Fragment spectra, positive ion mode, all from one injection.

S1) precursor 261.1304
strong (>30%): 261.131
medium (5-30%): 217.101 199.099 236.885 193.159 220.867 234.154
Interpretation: Best ion formula, uncertain: C10H22NaO6+. Observed at 10.7 min.

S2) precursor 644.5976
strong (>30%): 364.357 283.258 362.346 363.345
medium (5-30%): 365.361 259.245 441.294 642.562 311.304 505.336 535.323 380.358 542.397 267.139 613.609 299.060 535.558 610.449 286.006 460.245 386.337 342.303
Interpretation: Best ion formula, uncertain: C42H78NO3+. Much of the strong signal is not assigned to this ion. Observed at 10.9 min.

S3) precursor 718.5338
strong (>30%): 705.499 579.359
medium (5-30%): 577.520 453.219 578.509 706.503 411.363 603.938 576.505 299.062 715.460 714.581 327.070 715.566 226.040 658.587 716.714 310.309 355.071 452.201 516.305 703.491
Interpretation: Best ion formula, uncertain: C39H77NO8P+. This scan alone may not settle the call. Much of the strong signal is not assigned to this ion. Observed at 11.1 min.

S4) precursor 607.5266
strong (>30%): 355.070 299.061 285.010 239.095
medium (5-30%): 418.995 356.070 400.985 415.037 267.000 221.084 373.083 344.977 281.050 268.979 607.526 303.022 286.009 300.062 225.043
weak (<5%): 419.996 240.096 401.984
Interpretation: Likely siloxane background ion. Observed at 11.2 min.

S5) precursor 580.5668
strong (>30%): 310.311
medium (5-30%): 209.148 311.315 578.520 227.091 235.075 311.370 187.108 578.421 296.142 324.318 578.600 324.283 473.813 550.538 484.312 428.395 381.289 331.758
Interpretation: Best ion formula, uncertain: C37H74NO3+. Observed at 11.2 min.

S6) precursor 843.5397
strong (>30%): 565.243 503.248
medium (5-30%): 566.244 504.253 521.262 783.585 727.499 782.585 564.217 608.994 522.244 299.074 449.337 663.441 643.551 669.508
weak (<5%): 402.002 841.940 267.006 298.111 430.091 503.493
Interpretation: Best ion formula, uncertain: C53H71N4O5+. Observed at 11.3 min.
Peak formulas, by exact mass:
- 449.337 C26H45N2O4+
- 565.243 C33H33N4O5+
- 669.508 C43H65N4O2+
Chance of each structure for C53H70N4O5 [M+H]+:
- C=CC1=C(C)c2cc3[nH]c(c4c5[nH]c(cc6nc(cc1n2)C(C)=C6CC)c(C)c5C(=O)OC4=O)C(CCC(=O)OCC=C(C)CCCC(C)CCCC(C)CCCC(C)C)C3C (0.29)
- none of these (0.71)

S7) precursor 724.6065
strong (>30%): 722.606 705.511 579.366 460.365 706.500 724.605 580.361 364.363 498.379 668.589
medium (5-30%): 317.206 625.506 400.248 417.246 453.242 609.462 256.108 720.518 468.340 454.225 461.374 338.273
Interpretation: Best ion formula, uncertain: C43H82NO7+. This scan alone may not settle the call. Much of the strong signal is not assigned to this ion. Observed at 11.9 min.

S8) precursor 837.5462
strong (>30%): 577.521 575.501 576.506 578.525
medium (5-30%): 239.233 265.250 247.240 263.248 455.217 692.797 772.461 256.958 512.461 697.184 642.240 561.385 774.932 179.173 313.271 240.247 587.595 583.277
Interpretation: C43H82O13P+; most likely C43H81O13P as [M+H]+. No structure assigned. Likely class: Glycerophospholipids. Observed at 12.2 min.
Peak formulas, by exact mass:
- 455.217 C23H36O7P+
- 575.501 C37H67O4+
- 577.521 C37H69O4+

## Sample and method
MS platform: maXis
Run details: run type: blank; method: C18 reversed phase, ESI, maXis Q-TOF
Study: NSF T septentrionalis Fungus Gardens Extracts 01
